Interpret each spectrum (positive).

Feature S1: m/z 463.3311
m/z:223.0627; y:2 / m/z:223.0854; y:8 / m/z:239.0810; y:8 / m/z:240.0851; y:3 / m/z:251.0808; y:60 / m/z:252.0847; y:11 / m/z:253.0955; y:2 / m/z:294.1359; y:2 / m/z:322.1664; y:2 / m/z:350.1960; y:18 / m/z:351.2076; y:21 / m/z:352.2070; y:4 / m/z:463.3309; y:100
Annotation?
[M+H]+ of C30H42N2O2; a weak lead is 1,4-bis(octylamino)anthracene-9,10-dione, CCCCCCCCNc1ccc(NCCCCCCCC)c2c1C(=O)c1ccccc1C2=O or something close to it. Class: Anthracenes. Retention 11.8 min.
Peak assignments: 463.3309 C30H43N2O2+ precursor | 351.2076 C22H27N2O2+ loss of C8H16 | 251.0808 C15H11N2O2+ | 239.0810 C14H11N2O2+ | 223.0854 C14H11N2O+
Possible structures for C30H42N2O2 [M+H]+ (probability): 1,4-bis(octylamino)anthracene-9,10-dione, CCCCCCCCNc1ccc(NCCCCCCCC)c2c1C(=O)c1ccccc1C2=O, p=26% | 1,4-bis(2-ethylhexylamino)anthracene-9,10-dione, CCCCC(CC)CNc1ccc(NCC(CC)CCCC)c2c1C(=O)c1ccccc1C2=O, p=26% | other, p=48%

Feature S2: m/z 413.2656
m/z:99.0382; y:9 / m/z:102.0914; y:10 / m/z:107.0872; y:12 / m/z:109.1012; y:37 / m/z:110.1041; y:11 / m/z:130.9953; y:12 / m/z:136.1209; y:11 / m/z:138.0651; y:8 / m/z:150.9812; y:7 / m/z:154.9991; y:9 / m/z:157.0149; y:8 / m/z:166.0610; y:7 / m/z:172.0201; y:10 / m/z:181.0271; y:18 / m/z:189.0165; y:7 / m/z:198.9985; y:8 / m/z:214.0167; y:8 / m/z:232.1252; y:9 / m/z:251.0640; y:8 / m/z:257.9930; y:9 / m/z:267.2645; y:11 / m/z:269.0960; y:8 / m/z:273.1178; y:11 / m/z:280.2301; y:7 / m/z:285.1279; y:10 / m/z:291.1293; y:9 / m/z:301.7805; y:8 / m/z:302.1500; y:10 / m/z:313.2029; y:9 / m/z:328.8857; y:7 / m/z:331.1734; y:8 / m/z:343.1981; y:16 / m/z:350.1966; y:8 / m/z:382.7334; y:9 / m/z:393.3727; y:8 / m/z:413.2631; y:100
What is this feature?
Ion formula probably C24H38NaO4+. This scan alone may not settle the call. Retention 12.0 min.

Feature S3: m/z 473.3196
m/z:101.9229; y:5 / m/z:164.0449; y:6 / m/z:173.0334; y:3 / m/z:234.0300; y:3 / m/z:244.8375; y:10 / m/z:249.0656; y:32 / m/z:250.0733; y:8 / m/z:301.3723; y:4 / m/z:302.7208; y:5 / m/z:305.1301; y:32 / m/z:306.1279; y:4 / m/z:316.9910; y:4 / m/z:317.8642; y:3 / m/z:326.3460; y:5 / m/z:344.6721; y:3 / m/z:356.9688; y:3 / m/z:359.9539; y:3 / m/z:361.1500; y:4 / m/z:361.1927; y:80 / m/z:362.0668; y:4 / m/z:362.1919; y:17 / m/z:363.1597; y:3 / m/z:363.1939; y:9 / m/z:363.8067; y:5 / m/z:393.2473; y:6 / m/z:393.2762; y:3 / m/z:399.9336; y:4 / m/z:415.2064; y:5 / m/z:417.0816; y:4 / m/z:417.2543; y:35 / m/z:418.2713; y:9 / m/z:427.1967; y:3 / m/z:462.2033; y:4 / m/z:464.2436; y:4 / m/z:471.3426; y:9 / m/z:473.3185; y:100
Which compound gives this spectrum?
C29H46O3P+; most likely C29H45O3P as [M+H]+. No structure assigned. Retention 12.1 min.
Peak assignments: 473.3185 C29H46O3P+ precursor | 417.2543 C25H38O3P+ loss of C4H8 | 361.1927 C21H30O3P+ loss of C8H16 | 305.1301 C17H22O3P+ loss of C12H24 | 249.0656 C13H14O3P+
Possible structures for C29H45O3P [M+H]+ (probability): CC(C)(C)c1ccc(OP(C)(=O)Oc2ccc(C(C)(C)C)cc2C(C)(C)C)c(C(C)(C)C)c1, p=25% | bis(2,4-ditert-butylphenyl) methyl phosphite, COP(Oc1ccc(C(C)(C)C)cc1C(C)(C)C)Oc1ccc(C(C)(C)C)cc1C(C)(C)C, p=14% | Cc1cc(C(C)(C)C)c(OP(O)Oc2ccc(C(C)(C)C)cc2C(C)(C)C)c(C(C)(C)C)c1, p=11% | other, p=50%

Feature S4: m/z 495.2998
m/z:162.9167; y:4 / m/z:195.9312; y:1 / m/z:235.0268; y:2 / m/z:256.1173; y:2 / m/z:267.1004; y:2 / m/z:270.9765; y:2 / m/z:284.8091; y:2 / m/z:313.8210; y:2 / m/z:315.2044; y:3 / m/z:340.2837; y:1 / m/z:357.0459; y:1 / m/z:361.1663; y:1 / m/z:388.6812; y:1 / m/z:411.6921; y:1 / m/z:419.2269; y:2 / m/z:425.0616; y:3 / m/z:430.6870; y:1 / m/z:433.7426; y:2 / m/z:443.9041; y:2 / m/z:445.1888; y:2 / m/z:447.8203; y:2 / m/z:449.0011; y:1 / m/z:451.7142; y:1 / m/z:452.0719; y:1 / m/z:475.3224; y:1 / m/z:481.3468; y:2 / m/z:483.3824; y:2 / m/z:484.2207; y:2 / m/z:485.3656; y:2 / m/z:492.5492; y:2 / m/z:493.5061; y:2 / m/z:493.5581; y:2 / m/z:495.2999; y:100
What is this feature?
Composition C29H45NaO3P+; not identified further. Another ion of the same compound would help confirm this. Retention 12.1 min.

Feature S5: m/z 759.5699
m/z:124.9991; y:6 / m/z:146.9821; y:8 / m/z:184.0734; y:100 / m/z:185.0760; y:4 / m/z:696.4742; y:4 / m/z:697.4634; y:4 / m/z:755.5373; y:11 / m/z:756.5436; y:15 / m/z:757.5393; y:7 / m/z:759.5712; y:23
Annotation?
Likely the lipid PC 34:2 (C42H80NO8P, [M+H]+). The selected precursor is its M+1 isotope peak. Retention 12.1 min.

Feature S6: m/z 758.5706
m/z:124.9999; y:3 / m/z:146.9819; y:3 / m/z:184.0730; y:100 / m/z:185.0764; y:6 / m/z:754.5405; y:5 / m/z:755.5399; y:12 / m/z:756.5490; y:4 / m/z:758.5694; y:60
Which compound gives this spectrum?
Tentatively the lipid PC 34:2 (C42H80NO8P, [M+H]+). Retention 12.2 min.
Peak assignments: 758.5694 C42H81NO8P+ precursor | 184.0730 C5H15NO4P+

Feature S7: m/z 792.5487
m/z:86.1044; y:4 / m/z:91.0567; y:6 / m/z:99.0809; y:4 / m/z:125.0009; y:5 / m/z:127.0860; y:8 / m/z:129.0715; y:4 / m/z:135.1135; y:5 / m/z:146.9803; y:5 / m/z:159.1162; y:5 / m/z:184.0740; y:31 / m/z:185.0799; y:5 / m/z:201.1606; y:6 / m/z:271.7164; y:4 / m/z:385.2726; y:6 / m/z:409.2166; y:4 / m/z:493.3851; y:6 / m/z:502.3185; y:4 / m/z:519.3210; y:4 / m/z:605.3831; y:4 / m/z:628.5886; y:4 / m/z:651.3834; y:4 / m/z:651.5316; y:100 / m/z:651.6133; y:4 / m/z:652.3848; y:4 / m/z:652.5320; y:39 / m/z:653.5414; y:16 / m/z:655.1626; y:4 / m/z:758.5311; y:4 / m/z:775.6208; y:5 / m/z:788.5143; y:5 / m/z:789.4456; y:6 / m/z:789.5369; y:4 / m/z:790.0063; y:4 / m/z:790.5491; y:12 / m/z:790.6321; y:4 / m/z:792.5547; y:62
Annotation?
Ion formula probably C45H79NO8P+. Retention 12.5 min.

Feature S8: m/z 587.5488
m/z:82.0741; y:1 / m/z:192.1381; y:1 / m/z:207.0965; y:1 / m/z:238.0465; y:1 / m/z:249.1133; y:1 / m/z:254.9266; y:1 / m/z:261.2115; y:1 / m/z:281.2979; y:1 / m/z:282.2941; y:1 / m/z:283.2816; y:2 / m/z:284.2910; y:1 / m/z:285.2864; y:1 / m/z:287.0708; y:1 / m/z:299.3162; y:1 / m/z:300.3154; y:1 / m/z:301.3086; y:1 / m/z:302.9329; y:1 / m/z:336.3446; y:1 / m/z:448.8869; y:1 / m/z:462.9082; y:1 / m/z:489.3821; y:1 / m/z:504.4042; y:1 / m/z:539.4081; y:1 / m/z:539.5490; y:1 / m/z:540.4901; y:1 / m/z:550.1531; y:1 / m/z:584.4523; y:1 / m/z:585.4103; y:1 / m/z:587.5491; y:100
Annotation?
Composition C36H72N2NaO2+; not identified further. Another ion of the same compound would help confirm this. Retention 12.5 min.

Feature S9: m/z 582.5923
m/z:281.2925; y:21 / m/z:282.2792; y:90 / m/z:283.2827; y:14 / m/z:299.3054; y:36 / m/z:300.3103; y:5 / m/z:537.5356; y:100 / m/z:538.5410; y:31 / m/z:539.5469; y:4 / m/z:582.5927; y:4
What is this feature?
[M+NH4]+ of C36H72N2O2; a weak lead is N-[2-(hexadecanoylamino)ethyl]octadecanamide, CCCCCCCCCCCCCCCCCC(=O)NCCNC(=O)CCCCCCCCCCCCCCC or something close to it. Retention 12.6 min.
Peak assignments: 582.5927 C36H76N3O2+ precursor | 537.5356 C34H69N2O2+ loss of C2H7N | 299.3054 C18H39N2O+ | 282.2792 C18H36NO+ | 281.2925 C18H37N2+
Possible structures for C36H72N2O2 [M+NH4]+ (probability): N-[2-(hexadecanoylamino)ethyl]octadecanamide, CCCCCCCCCCCCCCCCCC(=O)NCCNC(=O)CCCCCCCCCCCCCCC, p=69% | other, p=31%

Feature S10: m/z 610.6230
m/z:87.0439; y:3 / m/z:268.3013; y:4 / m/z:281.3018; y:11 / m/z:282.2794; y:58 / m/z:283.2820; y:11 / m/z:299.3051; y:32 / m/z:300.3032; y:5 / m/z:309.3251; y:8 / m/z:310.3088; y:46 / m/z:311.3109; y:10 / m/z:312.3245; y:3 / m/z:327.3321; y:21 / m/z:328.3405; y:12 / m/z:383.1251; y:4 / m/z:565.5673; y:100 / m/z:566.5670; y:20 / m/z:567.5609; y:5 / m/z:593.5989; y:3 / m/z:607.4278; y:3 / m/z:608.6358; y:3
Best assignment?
Ion formula probably C38H80N3O2+. Another ion of the same compound would help confirm this. Retention 12.7 min.
Peak assignments: 565.5673 C36H73N2O2+ loss of C2H7N | 310.3088 C20H40NO+ | 309.3251 C20H41N2+ | 299.3051 C18H39N2O+ | 282.2794 C18H36NO+ | 268.3013 C18H38N+

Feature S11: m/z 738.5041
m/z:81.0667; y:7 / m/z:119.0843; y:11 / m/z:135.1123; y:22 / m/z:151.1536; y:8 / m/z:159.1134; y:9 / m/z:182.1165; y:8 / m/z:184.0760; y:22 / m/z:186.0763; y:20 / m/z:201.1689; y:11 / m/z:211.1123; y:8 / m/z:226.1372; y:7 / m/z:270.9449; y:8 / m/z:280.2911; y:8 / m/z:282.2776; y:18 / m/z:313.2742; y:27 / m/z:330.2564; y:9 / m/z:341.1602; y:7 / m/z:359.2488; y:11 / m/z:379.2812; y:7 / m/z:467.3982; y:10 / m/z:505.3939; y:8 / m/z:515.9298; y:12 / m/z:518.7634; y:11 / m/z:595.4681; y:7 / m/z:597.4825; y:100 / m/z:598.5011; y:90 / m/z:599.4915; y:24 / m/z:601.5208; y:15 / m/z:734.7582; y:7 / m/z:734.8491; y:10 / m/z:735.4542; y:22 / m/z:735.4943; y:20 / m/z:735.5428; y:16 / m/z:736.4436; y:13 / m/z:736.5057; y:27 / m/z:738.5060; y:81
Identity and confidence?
Ion formula probably C41H73NO8P+. Retention 12.8 min.

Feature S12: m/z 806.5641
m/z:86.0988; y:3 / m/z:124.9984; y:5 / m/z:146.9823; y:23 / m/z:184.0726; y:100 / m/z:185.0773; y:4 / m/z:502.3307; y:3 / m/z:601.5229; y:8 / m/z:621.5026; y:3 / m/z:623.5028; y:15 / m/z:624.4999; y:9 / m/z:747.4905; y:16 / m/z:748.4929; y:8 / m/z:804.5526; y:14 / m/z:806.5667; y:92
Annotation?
C46H81NO8P+; most likely C46H80NO8P as [M+H]+. No structure assigned. Class: Glycerophospholipids. Retention 12.8 min.
Peak assignments: 806.5667 C46H81NO8P+ precursor | 747.4905 C43H72O8P+ loss of C3H9N | 184.0726 C5H15NO4P+ | 124.9984 C2H6O4P+

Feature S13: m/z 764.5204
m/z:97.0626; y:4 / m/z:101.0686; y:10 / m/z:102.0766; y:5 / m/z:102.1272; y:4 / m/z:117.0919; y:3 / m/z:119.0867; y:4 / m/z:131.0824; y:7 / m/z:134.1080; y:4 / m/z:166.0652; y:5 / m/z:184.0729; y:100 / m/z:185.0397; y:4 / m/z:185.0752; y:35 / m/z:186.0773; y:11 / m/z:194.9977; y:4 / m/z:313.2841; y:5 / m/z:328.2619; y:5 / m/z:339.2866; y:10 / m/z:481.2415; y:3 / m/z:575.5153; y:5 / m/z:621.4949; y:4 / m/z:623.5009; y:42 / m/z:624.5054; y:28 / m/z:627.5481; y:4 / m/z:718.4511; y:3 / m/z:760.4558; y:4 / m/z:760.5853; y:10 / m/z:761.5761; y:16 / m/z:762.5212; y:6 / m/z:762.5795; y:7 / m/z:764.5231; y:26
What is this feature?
Composition C43H75NO8P+; not identified further. Retention 12.9 min.

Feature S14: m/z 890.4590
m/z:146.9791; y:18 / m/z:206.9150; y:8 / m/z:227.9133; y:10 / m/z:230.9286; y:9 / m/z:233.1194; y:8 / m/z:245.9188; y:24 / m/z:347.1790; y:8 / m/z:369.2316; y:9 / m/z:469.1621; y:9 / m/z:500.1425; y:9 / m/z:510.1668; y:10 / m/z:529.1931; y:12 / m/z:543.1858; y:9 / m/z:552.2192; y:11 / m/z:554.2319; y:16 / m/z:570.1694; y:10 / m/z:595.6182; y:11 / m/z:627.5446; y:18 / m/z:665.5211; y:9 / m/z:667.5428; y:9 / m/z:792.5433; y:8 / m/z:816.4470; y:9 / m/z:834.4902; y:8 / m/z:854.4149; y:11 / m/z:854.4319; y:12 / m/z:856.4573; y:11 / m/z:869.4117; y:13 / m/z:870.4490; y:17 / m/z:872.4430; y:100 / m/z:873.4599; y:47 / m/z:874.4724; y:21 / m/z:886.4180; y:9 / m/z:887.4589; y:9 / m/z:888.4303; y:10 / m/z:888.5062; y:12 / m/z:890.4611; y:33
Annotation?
Losses from the precursor: H2O to 872.4430, HF to 870.4490, 2 H2O to 854.4319. Retention 13.1 min.

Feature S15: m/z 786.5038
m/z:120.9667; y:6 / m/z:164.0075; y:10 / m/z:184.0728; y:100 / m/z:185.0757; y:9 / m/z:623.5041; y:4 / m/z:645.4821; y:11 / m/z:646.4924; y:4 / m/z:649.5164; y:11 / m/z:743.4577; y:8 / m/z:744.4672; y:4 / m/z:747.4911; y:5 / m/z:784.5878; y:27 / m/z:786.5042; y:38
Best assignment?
Ion formula probably C43H74NNaO8P+. Class: Glycerophospholipids. Retention 13.1 min.
Peak assignments: 786.5042 C43H74NNaO8P+ precursor | 743.4577 C41H69NaO8P+ loss of C2H5N | 649.5164 C41H70NaO4+ loss of C2H4NO4P | 164.0075 C2H8NNaO4P+

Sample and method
Mass spectrometer: maXis
Study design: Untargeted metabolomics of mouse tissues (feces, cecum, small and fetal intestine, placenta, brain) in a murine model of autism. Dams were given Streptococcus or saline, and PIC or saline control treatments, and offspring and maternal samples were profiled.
Run details: run type: pooled QC
Title: CalTech murine model autism study
Tags: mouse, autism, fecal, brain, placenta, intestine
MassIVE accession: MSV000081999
